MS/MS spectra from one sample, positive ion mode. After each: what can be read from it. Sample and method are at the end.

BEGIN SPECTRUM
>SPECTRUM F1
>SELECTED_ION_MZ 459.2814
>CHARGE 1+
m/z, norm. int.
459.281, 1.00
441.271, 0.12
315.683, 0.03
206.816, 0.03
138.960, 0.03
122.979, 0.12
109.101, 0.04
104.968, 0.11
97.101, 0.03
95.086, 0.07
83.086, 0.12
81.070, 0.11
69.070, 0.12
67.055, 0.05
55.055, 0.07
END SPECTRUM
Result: Precursor loses H2O to 441.271. Retention time: 6.5 min.

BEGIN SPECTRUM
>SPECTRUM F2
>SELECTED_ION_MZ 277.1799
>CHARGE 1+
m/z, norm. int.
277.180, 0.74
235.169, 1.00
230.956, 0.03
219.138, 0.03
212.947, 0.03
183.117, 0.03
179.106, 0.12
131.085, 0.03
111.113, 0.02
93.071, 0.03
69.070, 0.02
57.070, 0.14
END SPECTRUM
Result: [M+H]+ of C17H24O3; a weak lead is (2,6-ditert-butyl-4-formylphenyl) acetate, CC(=O)Oc1c(C(C)(C)C)cc(C=O)cc1C(C)(C)C or something close to it. Retention time: 6.5 min.
Peak assignments: 57.070: C4H9+; 179.106: C11H15O2+ loss of C6H10O; 235.169: C15H23O2+ loss of C2H2O; 277.180: precursor
Chance of each structure for C17H24O3 [M+H]+: (2,6-ditert-butyl-4-formylphenyl) acetate, CC(=O)Oc1c(C(C)(C)C)cc(C=O)cc1C(C)(C)C 0.23; (2,4-ditert-butyl-6-formylphenyl) acetate, CC(=O)Oc1c(C=O)cc(C(C)(C)C)cc1C(C)(C)C 0.05; (3,6-ditert-butyl-2-formylphenyl) acetate, CC(=O)Oc1c(C(C)(C)C)ccc(C(C)(C)C)c1C=O 0.03; CC(=O)OC=C1C=C(C(C)(C)C)C(=O)C(C(C)(C)C)=C1 0.03; something else 0.66

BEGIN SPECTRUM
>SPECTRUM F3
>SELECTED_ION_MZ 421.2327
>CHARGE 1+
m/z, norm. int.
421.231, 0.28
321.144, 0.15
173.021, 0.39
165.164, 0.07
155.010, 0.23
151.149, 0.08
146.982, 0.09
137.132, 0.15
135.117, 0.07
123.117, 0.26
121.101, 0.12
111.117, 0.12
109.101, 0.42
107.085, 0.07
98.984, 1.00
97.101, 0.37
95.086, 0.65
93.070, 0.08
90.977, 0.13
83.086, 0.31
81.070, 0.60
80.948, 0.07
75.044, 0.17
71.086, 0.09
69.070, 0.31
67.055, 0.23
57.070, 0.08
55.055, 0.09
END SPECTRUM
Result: [M+Na]+ of C18H39O7P; a weak lead is Tri(butoxyethyl)phosphate, CCCCOCCOP(=O)(OCCOCCCC)OCCOCCCC or something close to it. Retention time: 6.6 min.
Peak assignments: 55.055: C4H7+; 57.070: C4H9+; 67.055: C5H7+; 69.070: C5H9+; 71.086: C5H11+; 75.044: C3H7O2+; 81.070: C6H9+; 83.086: C6H11+; 93.070: C7H9+; 95.086: C7H11+; 97.101: C7H13+; 107.085: C8H11+; 109.101: C8H13+; 111.117: C8H15+; 121.101: C9H13+; 123.117: C9H15+; 135.117: C10H15+; 137.132: C10H17+; 146.982: C2H5NaO4P+; 151.149: C11H19+; 165.164: C12H21+; 321.144: C12H27NaO6P+; 421.231: precursor
Chance of each structure for C18H39O7P [M+Na]+: Tri(butoxyethyl)phosphate, CCCCOCCOP(=O)(OCCOCCCC)OCCOCCCC 0.26; tris[2-(2-methylpropoxy)ethyl] phosphate, CC(C)COCCOP(=O)(OCCOCC(C)C)OCCOCC(C)C 0.04; something else 0.70

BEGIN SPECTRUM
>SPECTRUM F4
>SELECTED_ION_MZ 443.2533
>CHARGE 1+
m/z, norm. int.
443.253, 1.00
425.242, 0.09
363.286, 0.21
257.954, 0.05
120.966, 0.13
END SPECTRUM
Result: C21H41NaO6P+; most likely C21H41O6P as [M+Na]+. No structure assigned. Retention time: 6.6 min.
Peak assignments: 363.286: C21H40NaO3+ loss of HPO3; 425.242: C21H39NaO5P+ loss of H2O; 443.253: precursor

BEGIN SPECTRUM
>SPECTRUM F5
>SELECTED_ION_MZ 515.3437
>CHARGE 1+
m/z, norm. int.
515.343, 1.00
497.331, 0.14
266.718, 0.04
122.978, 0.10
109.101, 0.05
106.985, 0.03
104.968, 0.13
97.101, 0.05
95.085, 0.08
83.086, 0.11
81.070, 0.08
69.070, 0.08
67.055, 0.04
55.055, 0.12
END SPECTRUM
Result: Not annotated. Retention time: 6.6 min.

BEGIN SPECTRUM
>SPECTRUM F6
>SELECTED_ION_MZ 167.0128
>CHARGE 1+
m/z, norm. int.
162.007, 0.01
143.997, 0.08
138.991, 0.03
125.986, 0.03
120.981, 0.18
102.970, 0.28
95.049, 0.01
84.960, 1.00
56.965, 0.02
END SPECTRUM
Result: Reads as inorganic or metal-containing ion. Retention time: 6.6 min.

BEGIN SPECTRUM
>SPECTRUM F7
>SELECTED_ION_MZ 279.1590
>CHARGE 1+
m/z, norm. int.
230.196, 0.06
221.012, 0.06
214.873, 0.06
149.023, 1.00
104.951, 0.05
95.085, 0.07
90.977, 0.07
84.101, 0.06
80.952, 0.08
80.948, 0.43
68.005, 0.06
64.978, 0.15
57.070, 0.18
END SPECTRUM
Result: [M+H]+ of C16H22O4; a weak lead is Dibutyl phthalate, CCCCOC(=O)c1ccccc1C(=O)OCCCC or something close to it. A better scan would help confirm this. Retention time: 6.7 min.
Peak assignments: 57.070: C4H9+; 95.085: C7H11+; 149.023: C8H5O3+
Chance of each structure for C16H22O4 [M+H]+: Dibutyl phthalate, CCCCOC(=O)c1ccccc1C(=O)OCCCC 0.62; Diisobutyl phthalate, CC(C)COC(=O)c1ccccc1C(=O)OCC(C)C 0.05; something else 0.33

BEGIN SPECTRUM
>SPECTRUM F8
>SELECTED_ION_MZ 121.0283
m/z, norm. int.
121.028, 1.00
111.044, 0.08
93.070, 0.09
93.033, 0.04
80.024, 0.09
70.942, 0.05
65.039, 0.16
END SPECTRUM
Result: [M+H-H2O]+ of C7H6O3, probably Salicylic acid, O=C(O)c1ccccc1O. Retention time: 6.7 min.

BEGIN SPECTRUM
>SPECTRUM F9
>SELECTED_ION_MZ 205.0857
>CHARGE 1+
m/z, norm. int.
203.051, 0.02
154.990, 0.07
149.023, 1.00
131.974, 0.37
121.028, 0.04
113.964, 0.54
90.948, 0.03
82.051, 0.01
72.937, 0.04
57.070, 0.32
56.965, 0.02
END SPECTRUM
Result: [M+H-H2O]+ of C12H14O4, probably Monobutyl phthalate, CCCCOC(=O)c1ccccc1C(=O)O. Retention time: 6.8 min.
Peak assignments: 57.070: C4H9+ (*CCCC); 149.023: C8H5O3+ (*C(=O)c1ccccc1C(=O)O)
Chance of each structure for C12H14O4 [M+H-H2O]+: Monobutyl phthalate, CCCCOC(=O)c1ccccc1C(=O)O 0.74; something else 0.26

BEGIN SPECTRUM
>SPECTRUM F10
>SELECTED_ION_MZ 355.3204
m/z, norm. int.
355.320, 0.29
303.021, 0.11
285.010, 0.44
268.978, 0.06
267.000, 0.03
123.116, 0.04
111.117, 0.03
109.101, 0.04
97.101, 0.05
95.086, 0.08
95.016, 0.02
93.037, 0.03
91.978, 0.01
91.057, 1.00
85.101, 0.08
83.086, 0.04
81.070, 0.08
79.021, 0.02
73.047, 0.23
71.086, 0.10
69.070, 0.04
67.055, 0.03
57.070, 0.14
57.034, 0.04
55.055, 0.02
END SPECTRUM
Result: Composition C22H43O3+; not identified further. A better scan would help confirm this. Some main peaks are unassigned, so the spectrum may be mixed. Retention time: 6.8 min.

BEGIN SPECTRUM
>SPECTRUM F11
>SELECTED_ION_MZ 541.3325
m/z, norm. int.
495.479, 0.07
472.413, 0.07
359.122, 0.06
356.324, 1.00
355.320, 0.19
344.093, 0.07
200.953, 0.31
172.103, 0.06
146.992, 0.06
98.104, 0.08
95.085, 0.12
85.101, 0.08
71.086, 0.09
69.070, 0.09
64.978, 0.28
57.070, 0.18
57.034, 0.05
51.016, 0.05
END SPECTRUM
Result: Composition C25H51NO9P+; not identified further. The selected precursor is its M+1 isotope peak. Retention time: 6.8 min.

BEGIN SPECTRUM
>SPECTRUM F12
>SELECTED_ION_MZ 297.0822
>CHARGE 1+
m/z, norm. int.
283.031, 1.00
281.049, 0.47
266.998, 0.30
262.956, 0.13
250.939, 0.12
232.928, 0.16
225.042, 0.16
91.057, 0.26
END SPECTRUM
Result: Probably not a sample metabolite as such: iron adduct ion, FeC10H25O4S+. Retention time: 6.8 min.

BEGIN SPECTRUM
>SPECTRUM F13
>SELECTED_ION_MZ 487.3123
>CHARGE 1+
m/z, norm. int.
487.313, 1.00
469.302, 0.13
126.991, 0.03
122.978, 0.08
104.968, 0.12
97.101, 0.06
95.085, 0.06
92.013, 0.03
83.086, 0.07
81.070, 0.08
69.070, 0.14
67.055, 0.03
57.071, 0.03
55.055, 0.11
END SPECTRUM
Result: Precursor loses H2O to 469.302. Retention time: 6.8 min.

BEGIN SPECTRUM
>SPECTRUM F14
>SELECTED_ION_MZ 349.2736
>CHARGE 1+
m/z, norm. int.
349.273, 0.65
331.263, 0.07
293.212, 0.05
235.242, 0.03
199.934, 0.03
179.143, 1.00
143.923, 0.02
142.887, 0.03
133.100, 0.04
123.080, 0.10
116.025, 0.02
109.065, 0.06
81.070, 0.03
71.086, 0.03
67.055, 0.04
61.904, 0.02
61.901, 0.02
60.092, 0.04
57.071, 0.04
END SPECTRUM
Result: [M+H]+ of C22H36O3; a weak lead is 12,15-Epoxy-13,14-dimethyleicosa-10,12,14-trienoic acid, CCCCCc1oc(C=CCCCCCCCCC(=O)O)c(C)c1C or something close to it. Retention time: 7.0 min.
Peak assignments: 109.065: C7H9O+; 123.080: C8H11O+; 179.143: C12H19O+; 331.263: C22H35O2+ loss of H2O; 349.273: precursor
Chance of each structure for C22H36O3 [M+H]+: 12,15-Epoxy-13,14-dimethyleicosa-10,12,14-trienoic acid, CCCCCc1oc(C=CCCCCCCCCC(=O)O)c(C)c1C 0.30; 10-(4-octylfuran-3-yl)dec-8-enoic acid, CCCCCCCCc1cocc1CC=CCCCCCCC(=O)O 0.04; something else 0.66

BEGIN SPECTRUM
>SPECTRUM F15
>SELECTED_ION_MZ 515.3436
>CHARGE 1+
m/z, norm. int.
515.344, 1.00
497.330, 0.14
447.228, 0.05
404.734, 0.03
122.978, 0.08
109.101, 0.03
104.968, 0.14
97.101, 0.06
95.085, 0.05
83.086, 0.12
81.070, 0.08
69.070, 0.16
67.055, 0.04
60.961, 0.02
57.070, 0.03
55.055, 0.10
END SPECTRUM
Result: Not annotated. Retention time: 7.0 min.

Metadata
MS platform: Q Exactive
Run type: blank
Method: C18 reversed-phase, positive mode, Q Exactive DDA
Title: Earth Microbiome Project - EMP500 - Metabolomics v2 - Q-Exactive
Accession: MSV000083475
